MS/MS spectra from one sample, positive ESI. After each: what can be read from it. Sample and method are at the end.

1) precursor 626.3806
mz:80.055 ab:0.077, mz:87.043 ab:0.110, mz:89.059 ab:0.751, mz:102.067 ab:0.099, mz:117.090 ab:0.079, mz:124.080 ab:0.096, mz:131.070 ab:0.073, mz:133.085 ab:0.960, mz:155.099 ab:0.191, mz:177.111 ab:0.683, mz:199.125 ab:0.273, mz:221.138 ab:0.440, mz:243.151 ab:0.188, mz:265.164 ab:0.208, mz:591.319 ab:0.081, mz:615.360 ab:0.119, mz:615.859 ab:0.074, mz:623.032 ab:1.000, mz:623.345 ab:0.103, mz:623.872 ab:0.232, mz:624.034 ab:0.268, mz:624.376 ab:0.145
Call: Low-mass fragments fit 133.085 C6H13O3+, 89.059 C4H9O2+, 87.043 C4H7O2+. Commonly read as 133.085 (polyethylene glycol unit), 89.059 (polyethylene glycol unit), though other structures fit. Elutes at 3.6 min.

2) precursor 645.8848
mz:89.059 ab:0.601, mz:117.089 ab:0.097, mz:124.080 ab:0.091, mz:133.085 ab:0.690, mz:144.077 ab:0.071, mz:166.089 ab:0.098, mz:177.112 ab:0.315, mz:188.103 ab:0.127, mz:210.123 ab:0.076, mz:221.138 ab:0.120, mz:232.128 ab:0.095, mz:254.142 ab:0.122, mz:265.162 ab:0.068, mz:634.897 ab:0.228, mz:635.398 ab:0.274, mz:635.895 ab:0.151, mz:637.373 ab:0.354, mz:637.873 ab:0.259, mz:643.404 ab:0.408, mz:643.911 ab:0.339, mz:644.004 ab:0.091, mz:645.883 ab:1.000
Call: Low-mass fragments fit 89.059 C4H9O2+. Commonly read as 89.059 (polyethylene glycol unit), though other structures fit. Elutes at 3.6 min.

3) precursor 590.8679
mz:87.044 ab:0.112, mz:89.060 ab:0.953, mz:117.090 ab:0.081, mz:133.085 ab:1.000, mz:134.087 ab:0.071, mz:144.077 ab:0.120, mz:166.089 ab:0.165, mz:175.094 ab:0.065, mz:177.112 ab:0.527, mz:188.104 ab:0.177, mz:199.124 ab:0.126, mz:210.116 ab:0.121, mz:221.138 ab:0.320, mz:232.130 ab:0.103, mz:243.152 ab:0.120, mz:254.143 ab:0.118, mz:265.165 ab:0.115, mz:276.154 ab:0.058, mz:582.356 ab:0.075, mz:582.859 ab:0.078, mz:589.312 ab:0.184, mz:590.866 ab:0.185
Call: Low-mass fragments fit 89.060 C4H9O2+, 87.044 C4H7O2+. Commonly read as 89.060 (polyethylene glycol unit), though other structures fit. Elutes at 3.6 min.

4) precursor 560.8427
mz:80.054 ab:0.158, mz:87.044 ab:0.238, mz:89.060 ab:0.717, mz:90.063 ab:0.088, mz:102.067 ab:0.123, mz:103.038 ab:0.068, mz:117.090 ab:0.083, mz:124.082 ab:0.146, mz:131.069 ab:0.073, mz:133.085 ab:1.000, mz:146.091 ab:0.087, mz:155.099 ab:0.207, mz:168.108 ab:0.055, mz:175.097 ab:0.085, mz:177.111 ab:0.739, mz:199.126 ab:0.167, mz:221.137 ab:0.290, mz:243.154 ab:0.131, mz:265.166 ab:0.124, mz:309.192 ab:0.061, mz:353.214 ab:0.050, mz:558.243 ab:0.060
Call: Low-mass fragments fit 89.060 C4H9O2+, 87.044 C4H7O2+. Commonly read as 89.060 (polyethylene glycol unit), though other structures fit. Elutes at 3.6 min.

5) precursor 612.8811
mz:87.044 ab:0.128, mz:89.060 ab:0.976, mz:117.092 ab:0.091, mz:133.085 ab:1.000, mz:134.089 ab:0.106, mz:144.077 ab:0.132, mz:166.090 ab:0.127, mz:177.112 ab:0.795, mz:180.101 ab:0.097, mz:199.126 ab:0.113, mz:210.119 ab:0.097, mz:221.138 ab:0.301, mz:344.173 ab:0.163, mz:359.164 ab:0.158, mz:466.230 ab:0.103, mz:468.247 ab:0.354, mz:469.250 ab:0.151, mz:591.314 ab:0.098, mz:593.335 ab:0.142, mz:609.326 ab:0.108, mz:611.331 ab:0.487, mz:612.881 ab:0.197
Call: Low-mass fragments fit 89.060 C4H9O2+, 87.044 C4H7O2+. Commonly read as 89.060 (polyethylene glycol unit), though other structures fit. Elutes at 3.6 min.

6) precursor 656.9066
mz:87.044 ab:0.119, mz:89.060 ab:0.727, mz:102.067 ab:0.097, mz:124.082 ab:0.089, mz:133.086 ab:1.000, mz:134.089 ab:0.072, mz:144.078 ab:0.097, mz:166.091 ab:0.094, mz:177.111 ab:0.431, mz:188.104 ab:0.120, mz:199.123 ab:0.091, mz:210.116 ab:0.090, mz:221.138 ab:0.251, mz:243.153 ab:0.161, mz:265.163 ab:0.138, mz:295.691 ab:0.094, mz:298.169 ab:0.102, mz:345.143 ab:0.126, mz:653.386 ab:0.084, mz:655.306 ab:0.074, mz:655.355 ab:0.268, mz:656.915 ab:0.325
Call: Low-mass fragments fit 133.086 C6H13O3+, 89.060 C4H9O2+, 87.044 C4H7O2+. Commonly read as 133.086 (polyethylene glycol unit), 89.060 (polyethylene glycol unit), though other structures fit. Elutes at 3.7 min.

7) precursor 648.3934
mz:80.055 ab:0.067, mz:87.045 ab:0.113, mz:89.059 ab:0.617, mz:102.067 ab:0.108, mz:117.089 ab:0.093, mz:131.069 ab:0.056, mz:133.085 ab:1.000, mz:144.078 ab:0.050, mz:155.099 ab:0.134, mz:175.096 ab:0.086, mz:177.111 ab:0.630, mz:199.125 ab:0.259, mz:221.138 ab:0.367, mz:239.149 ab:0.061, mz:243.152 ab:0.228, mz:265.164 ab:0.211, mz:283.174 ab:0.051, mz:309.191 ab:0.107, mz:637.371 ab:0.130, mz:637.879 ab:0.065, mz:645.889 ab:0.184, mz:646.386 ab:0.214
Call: Ion formula probably C32H58NO12+. A better scan would help confirm this. Elutes at 3.7 min.
Peaks: 309.191: C14H29O7+ | 283.174: C12H27O7+ | 265.164: C12H25O6+ | 239.149: C10H23O6+ | 221.138: C10H21O5+ | 177.111: C8H17O4+ | 175.096: C8H15O4+ | 133.085: C6H13O3+ | 89.059: C4H9O2+ | 87.045: C4H7O2+

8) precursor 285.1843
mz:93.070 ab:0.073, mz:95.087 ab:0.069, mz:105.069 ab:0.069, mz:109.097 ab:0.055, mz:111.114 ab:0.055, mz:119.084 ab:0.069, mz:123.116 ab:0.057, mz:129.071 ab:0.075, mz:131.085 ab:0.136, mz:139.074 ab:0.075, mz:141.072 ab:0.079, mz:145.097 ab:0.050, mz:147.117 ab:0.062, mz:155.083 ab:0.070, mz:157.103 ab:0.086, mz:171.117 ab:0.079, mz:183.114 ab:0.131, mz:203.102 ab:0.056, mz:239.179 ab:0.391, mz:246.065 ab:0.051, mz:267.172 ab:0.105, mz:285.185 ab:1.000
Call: The ion is C19H25O2+. Elutes at 3.6 min.

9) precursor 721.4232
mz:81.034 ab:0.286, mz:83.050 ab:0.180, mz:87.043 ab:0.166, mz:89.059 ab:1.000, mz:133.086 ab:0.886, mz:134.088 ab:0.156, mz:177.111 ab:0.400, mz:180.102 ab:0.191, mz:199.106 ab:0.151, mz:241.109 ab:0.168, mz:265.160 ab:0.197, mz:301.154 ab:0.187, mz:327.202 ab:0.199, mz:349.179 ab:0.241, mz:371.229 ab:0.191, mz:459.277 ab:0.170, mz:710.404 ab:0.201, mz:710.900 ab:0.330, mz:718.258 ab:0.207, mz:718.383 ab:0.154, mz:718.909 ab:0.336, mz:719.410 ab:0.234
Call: Low-mass fragments fit 133.086 C6H13O3+, 89.059 C4H9O2+. Commonly read as 133.086 (polyethylene glycol unit), 89.059 (polyethylene glycol unit), though other structures fit. Elutes at 3.5 min.

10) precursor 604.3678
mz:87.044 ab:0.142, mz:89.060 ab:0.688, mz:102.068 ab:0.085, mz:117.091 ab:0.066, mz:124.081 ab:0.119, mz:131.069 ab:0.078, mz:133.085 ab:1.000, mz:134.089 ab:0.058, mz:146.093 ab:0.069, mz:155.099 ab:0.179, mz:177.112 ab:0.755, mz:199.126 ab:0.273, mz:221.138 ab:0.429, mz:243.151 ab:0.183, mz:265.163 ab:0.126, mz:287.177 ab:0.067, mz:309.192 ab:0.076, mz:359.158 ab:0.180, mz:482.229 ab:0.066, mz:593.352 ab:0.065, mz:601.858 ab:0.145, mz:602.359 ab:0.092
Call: Ion formula probably C30H54NO11+. A better scan would help confirm this. Elutes at 3.6 min.
Peaks: 359.158: C16H25NO8+• | 309.192: C14H29O7+ | 265.163: C12H25O6+ | 221.138: C10H21O5+ | 177.112: C8H17O4+ | 133.085: C6H13O3+ | 131.069: C6H11O3+ | 117.091: C6H13O2+ | 89.060: C4H9O2+ | 87.044: C4H7O2+

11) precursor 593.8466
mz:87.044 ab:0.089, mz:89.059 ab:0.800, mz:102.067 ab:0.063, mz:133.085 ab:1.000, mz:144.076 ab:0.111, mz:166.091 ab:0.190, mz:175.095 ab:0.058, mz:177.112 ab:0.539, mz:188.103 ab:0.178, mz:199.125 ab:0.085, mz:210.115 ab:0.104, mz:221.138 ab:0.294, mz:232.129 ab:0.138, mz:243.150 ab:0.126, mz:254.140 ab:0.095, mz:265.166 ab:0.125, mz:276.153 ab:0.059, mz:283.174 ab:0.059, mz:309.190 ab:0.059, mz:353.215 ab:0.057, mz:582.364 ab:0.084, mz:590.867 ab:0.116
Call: Low-mass fragments fit 144.076 C5H10N3O2+, 89.059 C4H9O2+, 87.044 C4H7O2+. Commonly read as 89.059 (polyethylene glycol unit), though other structures fit. Elutes at 3.6 min.

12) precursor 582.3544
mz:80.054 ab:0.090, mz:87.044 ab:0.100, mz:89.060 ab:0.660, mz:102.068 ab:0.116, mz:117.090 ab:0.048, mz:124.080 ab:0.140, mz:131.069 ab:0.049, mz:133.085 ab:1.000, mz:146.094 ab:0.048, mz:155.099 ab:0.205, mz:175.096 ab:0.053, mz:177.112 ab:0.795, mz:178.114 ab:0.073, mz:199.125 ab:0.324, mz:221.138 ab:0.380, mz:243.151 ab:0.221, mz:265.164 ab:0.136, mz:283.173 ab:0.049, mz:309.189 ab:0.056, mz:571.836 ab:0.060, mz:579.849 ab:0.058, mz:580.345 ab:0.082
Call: Low-mass fragments fit 89.060 C4H9O2+, 87.044 C4H7O2+. Commonly read as 89.060 (polyethylene glycol unit), though other structures fit. Elutes at 3.6 min.

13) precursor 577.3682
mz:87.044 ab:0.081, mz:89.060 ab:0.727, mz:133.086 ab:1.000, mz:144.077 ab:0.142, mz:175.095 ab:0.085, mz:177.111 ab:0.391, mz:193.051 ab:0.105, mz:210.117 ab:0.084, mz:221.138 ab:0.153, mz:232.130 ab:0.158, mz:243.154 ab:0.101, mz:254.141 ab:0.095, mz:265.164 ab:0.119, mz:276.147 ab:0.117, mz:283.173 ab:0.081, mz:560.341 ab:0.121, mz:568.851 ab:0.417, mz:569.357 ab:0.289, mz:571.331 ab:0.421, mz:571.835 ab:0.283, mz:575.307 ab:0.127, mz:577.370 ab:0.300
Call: Mass differences fit NH3 to 560.341. Low-mass fragments fit 144.077 C5H10N3O2+, 133.086 C6H13O3+, 89.060 C4H9O2+, 87.044 C4H7O2+. Commonly read as 133.086 (polyethylene glycol unit), 89.060 (polyethylene glycol unit), though other structures fit. Elutes at 3.6 min.

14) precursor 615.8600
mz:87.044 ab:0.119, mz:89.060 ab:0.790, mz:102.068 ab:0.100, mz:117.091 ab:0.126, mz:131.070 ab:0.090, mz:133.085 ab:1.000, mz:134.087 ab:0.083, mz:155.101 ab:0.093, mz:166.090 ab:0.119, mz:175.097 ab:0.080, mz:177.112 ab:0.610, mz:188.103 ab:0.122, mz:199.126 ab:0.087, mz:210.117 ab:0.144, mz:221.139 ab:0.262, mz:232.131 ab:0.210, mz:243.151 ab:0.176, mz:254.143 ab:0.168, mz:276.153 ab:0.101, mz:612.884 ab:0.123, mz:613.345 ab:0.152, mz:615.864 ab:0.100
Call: Low-mass fragments fit 131.070 C6H11O3+, 117.091 C6H13O2+, 89.060 C4H9O2+, 87.044 C4H7O2+. Commonly read as 89.060 (polyethylene glycol unit), though other structures fit. Elutes at 3.6 min.

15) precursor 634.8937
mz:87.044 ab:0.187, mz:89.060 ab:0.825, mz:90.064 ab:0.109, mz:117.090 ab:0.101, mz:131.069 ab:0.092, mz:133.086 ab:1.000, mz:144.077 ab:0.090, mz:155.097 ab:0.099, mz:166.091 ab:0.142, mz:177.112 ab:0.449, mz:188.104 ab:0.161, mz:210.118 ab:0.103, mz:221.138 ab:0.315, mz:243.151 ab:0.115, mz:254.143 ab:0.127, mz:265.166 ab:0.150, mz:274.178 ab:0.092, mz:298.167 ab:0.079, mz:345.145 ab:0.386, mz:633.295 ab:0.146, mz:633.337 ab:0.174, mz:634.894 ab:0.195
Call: Low-mass fragments fit 133.086 C6H13O3+, 89.060 C4H9O2+, 87.044 C4H7O2+. Commonly read as 133.086 (polyethylene glycol unit), 89.060 (polyethylene glycol unit), though other structures fit. Elutes at 3.7 min.

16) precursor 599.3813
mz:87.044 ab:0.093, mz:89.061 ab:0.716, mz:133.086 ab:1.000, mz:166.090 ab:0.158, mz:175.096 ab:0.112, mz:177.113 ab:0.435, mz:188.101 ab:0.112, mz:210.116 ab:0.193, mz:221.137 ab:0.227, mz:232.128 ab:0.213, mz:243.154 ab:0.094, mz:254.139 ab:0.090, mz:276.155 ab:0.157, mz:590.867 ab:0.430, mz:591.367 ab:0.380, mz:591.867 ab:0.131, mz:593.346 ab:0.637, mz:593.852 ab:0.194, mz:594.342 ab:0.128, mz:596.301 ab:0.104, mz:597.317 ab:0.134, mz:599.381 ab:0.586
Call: Low-mass fragments fit 133.086 C6H13O3+, 87.044 C4H7O2+. Commonly read as 133.086 (polyethylene glycol unit), though other structures fit. Elutes at 3.6 min.

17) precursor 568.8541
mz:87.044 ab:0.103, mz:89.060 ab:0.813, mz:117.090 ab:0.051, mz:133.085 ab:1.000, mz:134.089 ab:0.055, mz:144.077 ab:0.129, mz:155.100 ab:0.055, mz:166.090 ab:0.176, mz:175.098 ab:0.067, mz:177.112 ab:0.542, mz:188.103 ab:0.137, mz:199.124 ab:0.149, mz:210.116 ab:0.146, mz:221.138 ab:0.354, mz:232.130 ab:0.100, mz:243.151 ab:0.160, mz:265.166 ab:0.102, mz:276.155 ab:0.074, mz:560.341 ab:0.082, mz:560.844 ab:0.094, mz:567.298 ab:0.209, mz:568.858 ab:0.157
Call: Low-mass fragments fit 133.085 C6H13O3+, 89.060 C4H9O2+, 87.044 C4H7O2+. Commonly read as 133.085 (polyethylene glycol unit), 89.060 (polyethylene glycol unit), though other structures fit. Elutes at 3.5 min.

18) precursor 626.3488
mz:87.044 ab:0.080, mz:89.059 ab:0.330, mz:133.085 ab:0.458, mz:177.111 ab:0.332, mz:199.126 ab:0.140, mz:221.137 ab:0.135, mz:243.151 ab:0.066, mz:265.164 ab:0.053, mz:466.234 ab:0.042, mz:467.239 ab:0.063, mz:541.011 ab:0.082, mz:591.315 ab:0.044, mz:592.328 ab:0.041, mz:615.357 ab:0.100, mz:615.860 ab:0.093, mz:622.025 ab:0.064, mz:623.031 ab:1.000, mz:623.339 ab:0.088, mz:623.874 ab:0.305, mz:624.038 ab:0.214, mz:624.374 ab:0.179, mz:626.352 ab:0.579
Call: Ion formula probably C30H53NNaO11+. This ion alone may not settle the call. Much of the strong signal is not assigned to this ion. Elutes at 3.6 min.

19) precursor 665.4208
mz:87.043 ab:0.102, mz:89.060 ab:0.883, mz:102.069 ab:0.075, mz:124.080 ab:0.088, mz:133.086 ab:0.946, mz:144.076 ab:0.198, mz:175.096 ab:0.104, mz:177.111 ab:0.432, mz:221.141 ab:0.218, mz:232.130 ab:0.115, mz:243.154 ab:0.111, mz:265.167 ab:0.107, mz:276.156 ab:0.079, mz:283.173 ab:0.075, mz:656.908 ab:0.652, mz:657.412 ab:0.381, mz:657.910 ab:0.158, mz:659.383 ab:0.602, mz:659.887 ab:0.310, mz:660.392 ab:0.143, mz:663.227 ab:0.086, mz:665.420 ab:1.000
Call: Ion formula probably C32H66KO11+. A better scan would help confirm this. Elutes at 3.7 min.

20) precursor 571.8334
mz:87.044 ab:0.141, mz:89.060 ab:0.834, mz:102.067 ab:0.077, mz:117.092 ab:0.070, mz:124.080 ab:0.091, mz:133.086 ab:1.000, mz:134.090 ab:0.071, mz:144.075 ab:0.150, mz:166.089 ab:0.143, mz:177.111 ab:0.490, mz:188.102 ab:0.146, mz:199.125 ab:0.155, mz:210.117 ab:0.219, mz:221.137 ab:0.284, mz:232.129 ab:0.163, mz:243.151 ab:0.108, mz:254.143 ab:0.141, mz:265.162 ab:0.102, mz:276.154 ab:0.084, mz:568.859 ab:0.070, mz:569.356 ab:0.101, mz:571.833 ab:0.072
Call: Low-mass fragments fit 133.086 C6H13O3+, 89.060 C4H9O2+, 87.044 C4H7O2+. Commonly read as 133.086 (polyethylene glycol unit), 89.060 (polyethylene glycol unit), though other structures fit. Elutes at 3.6 min.

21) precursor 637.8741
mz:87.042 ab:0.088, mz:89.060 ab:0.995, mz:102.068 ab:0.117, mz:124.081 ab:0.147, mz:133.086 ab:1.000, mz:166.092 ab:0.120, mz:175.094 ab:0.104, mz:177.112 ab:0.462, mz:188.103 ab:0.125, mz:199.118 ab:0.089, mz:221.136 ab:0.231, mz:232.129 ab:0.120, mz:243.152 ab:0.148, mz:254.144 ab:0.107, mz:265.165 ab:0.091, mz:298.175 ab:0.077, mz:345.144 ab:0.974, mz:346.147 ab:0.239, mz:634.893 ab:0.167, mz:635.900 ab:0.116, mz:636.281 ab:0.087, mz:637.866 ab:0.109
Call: Low-mass fragments fit 133.086 C6H13O3+, 89.060 C4H9O2+. Commonly read as 133.086 (polyethylene glycol unit), 89.060 (polyethylene glycol unit), though other structures fit. Elutes at 3.7 min.

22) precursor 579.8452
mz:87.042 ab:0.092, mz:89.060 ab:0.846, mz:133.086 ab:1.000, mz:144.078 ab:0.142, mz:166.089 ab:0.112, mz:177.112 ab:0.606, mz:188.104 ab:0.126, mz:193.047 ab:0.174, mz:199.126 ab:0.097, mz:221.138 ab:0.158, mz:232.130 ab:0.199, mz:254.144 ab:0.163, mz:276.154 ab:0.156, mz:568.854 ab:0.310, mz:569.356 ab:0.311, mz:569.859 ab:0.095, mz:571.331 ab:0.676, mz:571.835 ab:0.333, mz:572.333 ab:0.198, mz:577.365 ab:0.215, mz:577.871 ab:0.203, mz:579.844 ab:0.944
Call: Low-mass fragments fit 133.086 C6H13O3+, 89.060 C4H9O2+. Commonly read as 133.086 (polyethylene glycol unit), 89.060 (polyethylene glycol unit), though other structures fit. Elutes at 3.6 min.

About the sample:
Sample origin: Homo sapiens
MS platform: maXis impact HD
Study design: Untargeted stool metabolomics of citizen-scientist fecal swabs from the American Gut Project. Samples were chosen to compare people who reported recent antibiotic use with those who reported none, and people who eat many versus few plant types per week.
Material: stool (fecal swab)
Method: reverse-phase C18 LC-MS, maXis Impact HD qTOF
Extract: 90% ethanol-water
Title: American Gut Phase 1 - Metabolomics
